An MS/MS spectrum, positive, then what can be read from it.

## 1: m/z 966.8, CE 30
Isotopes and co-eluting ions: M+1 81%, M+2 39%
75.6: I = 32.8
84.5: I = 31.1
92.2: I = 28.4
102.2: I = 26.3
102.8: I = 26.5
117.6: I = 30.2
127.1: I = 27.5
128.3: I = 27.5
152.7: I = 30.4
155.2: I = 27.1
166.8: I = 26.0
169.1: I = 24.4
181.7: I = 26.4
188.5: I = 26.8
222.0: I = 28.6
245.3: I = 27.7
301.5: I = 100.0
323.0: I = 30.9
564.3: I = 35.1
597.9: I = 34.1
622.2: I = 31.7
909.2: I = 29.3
Ion formula C61H101NNaO6+; adduct and structure open. Another ion of the same compound would help confirm this. tR 19.4 min.

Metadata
Instrument: Thermo Q Exactive HF-X Orbitrap
Preparation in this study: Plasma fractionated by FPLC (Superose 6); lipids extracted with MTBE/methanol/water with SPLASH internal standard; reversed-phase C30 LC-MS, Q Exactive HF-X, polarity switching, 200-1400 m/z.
Study design: Lipidomics of plasma lipoprotein fractions separated by size exclusion chromatography from transgenic mice carrying human PNPLA3 I148M or wild-type PNPLA3. The aim is to compare triglyceride abundance across VLDL fractions to assess VLDL secretion differences.
Sample: run type: pooled QC; method: reversed phase C30, polarity switching; sec fraction: QC Pool; sample source: Plasma VLDL Fraction
Title: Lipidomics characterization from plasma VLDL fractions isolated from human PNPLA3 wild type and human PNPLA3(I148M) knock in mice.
